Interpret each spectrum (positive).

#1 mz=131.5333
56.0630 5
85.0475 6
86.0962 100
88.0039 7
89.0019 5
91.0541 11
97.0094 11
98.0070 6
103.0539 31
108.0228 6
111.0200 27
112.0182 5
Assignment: No annotation. Retention 7.8 min.

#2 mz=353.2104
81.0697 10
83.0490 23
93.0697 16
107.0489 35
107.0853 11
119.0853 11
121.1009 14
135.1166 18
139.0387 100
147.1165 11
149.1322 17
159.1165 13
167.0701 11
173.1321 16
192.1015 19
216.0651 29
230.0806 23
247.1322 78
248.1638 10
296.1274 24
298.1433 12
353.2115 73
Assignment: Ion C23H29O3+, likely [M+H]+ of C23H28O3; structure open. Confidence 0.77. Retention 7.8 min.
Ranked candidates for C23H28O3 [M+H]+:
- Citreoviripyrone A, COc1cc(=O)oc(C=CC=CC2C(C)C3(C)C=C(C)C=C(C)C23)c1C (0.12)
- Citreomontanin, CC=C(C)C=C(C)C=C(C)C=CC=CC=Cc1oc(=O)cc(OC)c1C (0.04)
- not listed (0.84)
Assigned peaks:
- 353.2115 precursor
- 247.1322 C15H19O3+
- 173.1321 C13H17+
- 167.0701 C9H11O3+
- 159.1165 C12H15+
- 149.1322 C11H17+
- 147.1165 C11H15+
- 139.0387 C7H7O3+
- 135.1166 C10H15+
- 121.1009 C9H13+
- 119.0853 C9H11+
- 107.0853 C8H11+
- 107.0489 C7H7O+
- 93.0697 C7H9+
- 83.0490 C5H7O+
- 81.0697 C6H9+

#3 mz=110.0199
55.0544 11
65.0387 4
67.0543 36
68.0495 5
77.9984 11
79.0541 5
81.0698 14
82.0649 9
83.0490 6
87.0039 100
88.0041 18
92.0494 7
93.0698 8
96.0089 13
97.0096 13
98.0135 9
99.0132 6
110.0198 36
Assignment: Probably not a sample metabolite as such: magnesium adduct ion, MgC2H4N3O+. A better scan would help confirm this. Confidence 0.89. Retention 7.8 min.

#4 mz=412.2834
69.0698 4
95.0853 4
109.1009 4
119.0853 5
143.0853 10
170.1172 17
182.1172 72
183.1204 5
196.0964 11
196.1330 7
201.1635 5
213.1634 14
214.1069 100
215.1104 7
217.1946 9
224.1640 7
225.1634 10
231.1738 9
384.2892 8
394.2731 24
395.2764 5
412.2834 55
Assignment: The ion is C26H38NO3+. Class: Prenol lipids. Confidence 0.99. Retention 7.8 min.
Assigned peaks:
- 412.2834 precursor
- 394.2731 C26H36NO2+
- 384.2892 C25H38NO2+
- 231.1738 C16H23O+
- 225.1634 C17H21+
- 224.1640 C13H22NO2+
- 217.1946 C16H25+
- 213.1634 C16H21+
- 201.1635 C15H21+
- 196.1330 C11H18NO2+
- 196.0964 C10H14NO3+
- 182.1172 C10H16NO2+
- 170.1172 C9H16NO2+
- 143.0853 C11H11+
- 119.0853 C9H11+
- 109.1009 C8H13+
- 95.0853 C7H11+
- 69.0698 C5H9+

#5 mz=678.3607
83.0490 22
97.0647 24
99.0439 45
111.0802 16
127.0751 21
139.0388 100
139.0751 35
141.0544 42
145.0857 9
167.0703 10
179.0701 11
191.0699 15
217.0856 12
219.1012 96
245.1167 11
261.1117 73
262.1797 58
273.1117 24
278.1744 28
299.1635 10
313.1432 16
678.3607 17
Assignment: Low-mass fragments fit 167.0703 C9H11O3+, 145.0857 C7H13O3+, 141.0544 C7H9O3+, 139.0388 C7H7O3+, 127.0751 C7H11O2+, 111.0802 C7H11O+, 99.0439 C5H7O2+, 97.0647 C6H9O+, 83.0490 C5H7O+. Tentative formulas, best first: C39H52NO9+ 0.11. Retention 7.8 min.

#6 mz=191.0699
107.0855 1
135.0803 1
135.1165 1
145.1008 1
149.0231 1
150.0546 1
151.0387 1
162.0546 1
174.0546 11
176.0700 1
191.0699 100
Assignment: Probably not a sample metabolite as such: calcium adduct ion, CaC5H15N2O3+. Confidence 0.57. Retention 7.9 min.

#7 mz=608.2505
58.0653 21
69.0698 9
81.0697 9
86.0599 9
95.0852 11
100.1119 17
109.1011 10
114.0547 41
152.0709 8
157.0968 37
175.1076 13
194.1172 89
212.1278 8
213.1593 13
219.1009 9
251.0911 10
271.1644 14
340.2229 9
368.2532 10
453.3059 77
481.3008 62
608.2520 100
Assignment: Low-mass fragments fit 157.0968 C7H13N2O2+, 152.0709 C8H10NO2+, 114.0547 C5H8NO2+, 109.1011 C8H13+, 100.1119 C6H14N+, 95.0852 C7H11+, 86.0599 C4H8NO+, 81.0697 C6H9+, 69.0698 C5H9+, 58.0653 C3H8N+. Retention 7.9 min.

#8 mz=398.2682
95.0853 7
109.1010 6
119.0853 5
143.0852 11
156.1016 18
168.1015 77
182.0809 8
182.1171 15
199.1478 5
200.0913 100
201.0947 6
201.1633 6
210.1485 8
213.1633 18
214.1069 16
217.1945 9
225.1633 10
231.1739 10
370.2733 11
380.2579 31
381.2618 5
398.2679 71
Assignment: Ion formula probably C25H36NO3+. Confidence 0.59. Retention 7.9 min.
Ranked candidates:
- CC1CC(C)C2C(C=CC(C3(C)OC3C)C2C(=O)C2=C(O)C(C(C)C)N(C)C2=O)C1 as [M+H-H2O]+ (0.14)
- CC=C(C)C1C(C)=CC2C=CCC(C)C2C1C(O)=C1C(=O)C(C(C)C)N(C)C1=O as [M+H]+ (in silico) (0.04)
- not listed (0.82)
Assigned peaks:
- 398.2679 precursor
- 380.2579 C25H34NO2+
- 370.2733 C24H36NO2+
- 231.1739 C16H23O+
- 225.1633 C17H21+
- 217.1945 C16H25+
- 213.1633 C16H21+
- 210.1485 C12H20NO2+
- 201.1633 C15H21+
- 199.1478 C15H19+
- 182.1171 C10H16NO2+
- 182.0809 C9H12NO3+
- 168.1015 C9H14NO2+
- 156.1016 C8H14NO2+
- 143.0852 C11H11+
- 119.0853 C9H11+
- 109.1010 C8H13+
- 95.0853 C7H11+

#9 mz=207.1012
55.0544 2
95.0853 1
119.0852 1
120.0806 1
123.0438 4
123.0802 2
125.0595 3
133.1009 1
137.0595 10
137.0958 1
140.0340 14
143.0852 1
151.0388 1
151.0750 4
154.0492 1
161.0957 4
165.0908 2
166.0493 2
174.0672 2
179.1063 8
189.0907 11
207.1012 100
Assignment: The ion is C12H15O3+. Confidence 0.99. Retention 7.9 min.
Assigned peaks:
- 207.1012 precursor
- 189.0907 C12H13O2+
- 179.1063 C11H15O2+
- 174.0672 C11H10O2+•
- 165.0908 C10H13O2+
- 161.0957 C11H13O+
- 151.0750 C9H11O2+
- 151.0388 C8H7O3+
- 143.0852 C11H11+
- 137.0958 C9H13O+
- 137.0595 C8H9O2+
- 133.1009 C10H13+
- 125.0595 C7H9O2+
- 123.0802 C8H11O+
- 123.0438 C7H7O2+
- 119.0852 C9H11+
- 95.0853 C7H11+
- 55.0544 C4H7+

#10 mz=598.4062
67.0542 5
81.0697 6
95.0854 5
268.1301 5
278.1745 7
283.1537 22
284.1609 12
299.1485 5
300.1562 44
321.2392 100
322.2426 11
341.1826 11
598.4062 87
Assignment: Low-mass fragments fit 95.0854 C7H11+, 81.0697 C6H9+. Retention 8.0 min.

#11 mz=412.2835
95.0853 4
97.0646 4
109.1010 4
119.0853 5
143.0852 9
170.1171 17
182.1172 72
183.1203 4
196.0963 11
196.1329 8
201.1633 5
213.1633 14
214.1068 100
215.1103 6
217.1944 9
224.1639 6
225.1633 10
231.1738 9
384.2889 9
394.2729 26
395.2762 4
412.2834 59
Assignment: The ion is C26H38NO3+. Class: Prenol lipids. Confidence 0.99. Retention 8.0 min.
Assigned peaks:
- 412.2834 precursor
- 394.2729 C26H36NO2+
- 384.2889 C25H38NO2+
- 231.1738 C16H23O+
- 225.1633 C17H21+
- 224.1639 C13H22NO2+
- 217.1944 C16H25+
- 213.1633 C16H21+
- 201.1633 C15H21+
- 196.1329 C11H18NO2+
- 196.0963 C10H14NO3+
- 182.1172 C10H16NO2+
- 170.1171 C9H16NO2+
- 143.0852 C11H11+
- 119.0853 C9H11+
- 109.1010 C8H13+
- 97.0646 C6H9O+
- 95.0853 C7H11+

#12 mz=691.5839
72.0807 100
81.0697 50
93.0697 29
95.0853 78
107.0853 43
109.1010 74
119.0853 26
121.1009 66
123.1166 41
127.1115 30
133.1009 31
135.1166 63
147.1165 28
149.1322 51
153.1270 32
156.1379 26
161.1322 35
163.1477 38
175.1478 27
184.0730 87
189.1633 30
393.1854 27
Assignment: Low-mass fragments fit 163.1477 C12H19+, 161.1322 C12H17+, 156.1379 C9H18NO+, 153.1270 C10H17O+, 149.1322 C11H17+, 147.1165 C11H15+, 135.1166 C10H15+, 133.1009 C10H13+, 127.1115 C8H15O+, 123.1166 C9H15+, 121.1009 C9H13+, 119.0853 C9H11+, 109.1010 C8H13+, 107.0853 C8H11+, 95.0853 C7H11+, 93.0697 C7H9+, 81.0697 C6H9+, 72.0807 C4H10N+. Retention 8.0 min.

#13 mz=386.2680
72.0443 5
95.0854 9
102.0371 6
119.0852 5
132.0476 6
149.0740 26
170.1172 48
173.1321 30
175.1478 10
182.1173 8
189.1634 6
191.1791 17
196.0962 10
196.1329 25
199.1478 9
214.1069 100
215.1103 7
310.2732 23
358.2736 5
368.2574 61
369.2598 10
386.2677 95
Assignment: Ion C24H36NO3+, likely [M+H]+ of C24H35NO3; structure open. Confidence 0.90. Retention 8.1 min.
Assigned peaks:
- 386.2677 precursor
- 368.2574 C24H34NO2+
- 358.2736 C23H36NO2+
- 199.1478 C15H19+
- 196.1329 C11H18NO2+
- 196.0962 C10H14NO3+
- 191.1791 C14H23+
- 189.1634 C14H21+
- 182.1173 C10H16NO2+
- 175.1478 C13H19+
- 173.1321 C13H17+
- 170.1172 C9H16NO2+
- 119.0852 C9H11+
- 95.0854 C7H11+
- 72.0443 C3H6NO+

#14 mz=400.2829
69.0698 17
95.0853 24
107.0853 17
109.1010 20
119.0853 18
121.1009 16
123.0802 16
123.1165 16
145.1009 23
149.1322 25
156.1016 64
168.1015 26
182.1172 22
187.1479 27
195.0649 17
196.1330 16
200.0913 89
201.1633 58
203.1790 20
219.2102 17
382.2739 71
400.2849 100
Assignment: Ion C25H38NO3+, likely [M+H]+ of C25H37NO3; structure open. Confidence 0.91. Retention 8.1 min.
Ranked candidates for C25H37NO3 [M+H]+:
- CC=C(C)C1C(C)=CC2CCCC(C)C2C1C(=O)C1=C(O)C(C(C)C)N(C)C1=O (0.30)
- CC=C(C)C1C(C)=CC2CCCC(C)C2C1C(O)=C1C(=O)NC(C(C)CC)C1=O (in silico) (0.04)
- not listed (0.66)
Assigned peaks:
- 400.2849 precursor
- 382.2739 C25H36NO2+
- 219.2102 C16H27+
- 203.1790 C15H23+
- 201.1633 C15H21+
- 196.1330 C11H18NO2+
- 187.1479 C14H19+
- 182.1172 C10H16NO2+
- 168.1015 C9H14NO2+
- 156.1016 C8H14NO2+
- 149.1322 C11H17+
- 145.1009 C11H13+
- 123.1165 C9H15+
- 123.0802 C8H11O+
- 121.1009 C9H13+
- 119.0853 C9H11+
- 109.1010 C8H13+
- 107.0853 C8H11+
- 95.0853 C7H11+
- 69.0698 C5H9+

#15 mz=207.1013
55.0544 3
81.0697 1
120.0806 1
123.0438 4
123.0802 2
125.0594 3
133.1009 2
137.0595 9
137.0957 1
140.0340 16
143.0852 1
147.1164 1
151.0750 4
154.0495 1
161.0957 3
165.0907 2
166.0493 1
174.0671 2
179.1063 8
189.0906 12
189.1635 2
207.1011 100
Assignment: The ion is C12H15O3+. Confidence 0.99. Retention 8.1 min.
Assigned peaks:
- 207.1011 precursor
- 189.0906 C12H13O2+
- 179.1063 C11H15O2+
- 174.0671 C11H10O2+•
- 165.0907 C10H13O2+
- 161.0957 C11H13O+
- 151.0750 C9H11O2+
- 143.0852 C11H11+
- 137.0957 C9H13O+
- 137.0595 C8H9O2+
- 133.1009 C10H13+
- 125.0594 C7H9O2+
- 123.0802 C8H11O+
- 123.0438 C7H7O2+
- 81.0697 C6H9+
- 55.0544 C4H7+

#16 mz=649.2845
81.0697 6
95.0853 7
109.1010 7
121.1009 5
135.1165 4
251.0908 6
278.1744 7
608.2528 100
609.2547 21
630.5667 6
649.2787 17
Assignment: Low-mass fragments fit 109.1010 C8H13+, 95.0853 C7H11+, 81.0697 C6H9+. Retention 8.1 min.

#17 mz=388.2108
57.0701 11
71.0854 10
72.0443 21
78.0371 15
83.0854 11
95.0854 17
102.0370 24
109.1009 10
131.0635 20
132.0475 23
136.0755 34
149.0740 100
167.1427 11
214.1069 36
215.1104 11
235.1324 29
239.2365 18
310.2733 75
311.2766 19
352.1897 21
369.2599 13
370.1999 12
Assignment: Ion C22H30NO5+, likely [M+H]+ of C22H29NO5; structure open. Some main peaks are unassigned, so the spectrum may be mixed. Retention 8.1 min.

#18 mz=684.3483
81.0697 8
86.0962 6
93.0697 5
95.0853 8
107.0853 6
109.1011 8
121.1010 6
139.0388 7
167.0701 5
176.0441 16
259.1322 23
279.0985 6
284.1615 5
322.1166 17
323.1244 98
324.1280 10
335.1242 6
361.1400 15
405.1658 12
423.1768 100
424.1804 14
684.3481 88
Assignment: Low-mass fragments fit 139.0388 C7H7O3+, 121.1010 C9H13+, 109.1011 C8H13+, 107.0853 C8H11+, 95.0853 C7H11+, 93.0697 C7H9+, 86.0962 C5H12N+, 81.0697 C6H9+. Retention 8.1 min.

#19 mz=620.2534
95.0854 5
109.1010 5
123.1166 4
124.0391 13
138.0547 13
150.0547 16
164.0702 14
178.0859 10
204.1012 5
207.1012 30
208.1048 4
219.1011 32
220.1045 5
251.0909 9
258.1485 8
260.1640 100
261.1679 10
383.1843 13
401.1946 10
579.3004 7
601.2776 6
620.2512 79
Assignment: Low-mass fragments fit 138.0547 C7H8NO2+, 124.0391 C6H6NO2+, 109.1010 C8H13+, 95.0854 C7H11+. Retention 8.1 min.

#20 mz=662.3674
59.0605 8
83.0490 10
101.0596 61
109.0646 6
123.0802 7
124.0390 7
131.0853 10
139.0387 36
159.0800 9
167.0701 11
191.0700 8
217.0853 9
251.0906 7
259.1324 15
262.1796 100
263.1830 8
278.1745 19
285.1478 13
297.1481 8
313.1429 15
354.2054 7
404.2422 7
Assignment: Low-mass fragments fit 139.0387 C7H7O3+, 131.0853 C10H11+, 124.0390 C6H6NO2+, 123.0802 C8H11O+, 109.0646 C7H9O+, 101.0596 C5H9O2+, 83.0490 C5H7O+, 59.0605 C2H7N2+. Tentative formulas, best first: C39H52NO8+ 0.46. Retention 8.2 min.

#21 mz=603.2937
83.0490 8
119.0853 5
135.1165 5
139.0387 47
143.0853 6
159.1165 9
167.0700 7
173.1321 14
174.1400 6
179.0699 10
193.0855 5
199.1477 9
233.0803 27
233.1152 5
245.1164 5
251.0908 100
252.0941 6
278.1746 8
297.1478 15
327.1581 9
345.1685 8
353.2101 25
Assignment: Ion formula probably C34H44NaO8+. A better scan would help confirm this. Confidence 0.70. Retention 8.2 min.
Assigned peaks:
- 353.2101 C23H29O3+
- 345.1685 C20H25O5+
- 327.1581 C20H23O4+
- 297.1478 C19H21O3+
- 251.0908 C13H15O5+
- 245.1164 C15H17O3+
- 233.1152 C12H18NaO3+
- 233.0803 C13H13O4+
- 199.1477 C15H19+
- 193.0855 C11H13O3+
- 179.0699 C10H11O3+
- 173.1321 C13H17+
- 167.0700 C9H11O3+
- 159.1165 C12H15+
- 143.0853 C11H11+
- 139.0387 C7H7O3+
- 135.1165 C10H15+
- 119.0853 C9H11+
- 83.0490 C5H7O+

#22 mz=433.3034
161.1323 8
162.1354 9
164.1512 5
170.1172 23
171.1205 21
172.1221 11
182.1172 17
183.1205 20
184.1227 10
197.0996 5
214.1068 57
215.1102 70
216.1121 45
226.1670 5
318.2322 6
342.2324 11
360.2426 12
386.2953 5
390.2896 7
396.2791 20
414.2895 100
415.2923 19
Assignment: Low-mass fragments fit 170.1172 C9H16NO2+, 161.1323 C12H17+. Retention 8.3 min.

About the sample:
Species named by the depositors: Alternaria
MS platform: Q Exactive
Preparation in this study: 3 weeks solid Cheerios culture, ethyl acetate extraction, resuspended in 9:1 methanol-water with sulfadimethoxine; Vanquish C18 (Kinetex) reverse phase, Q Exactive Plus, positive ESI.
Material: fungal culture extract
Extract: ethyl acetate
Time: 3 weeks
Method: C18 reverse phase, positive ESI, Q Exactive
Project: Chemical and Genetic Fungal Diversity
Repository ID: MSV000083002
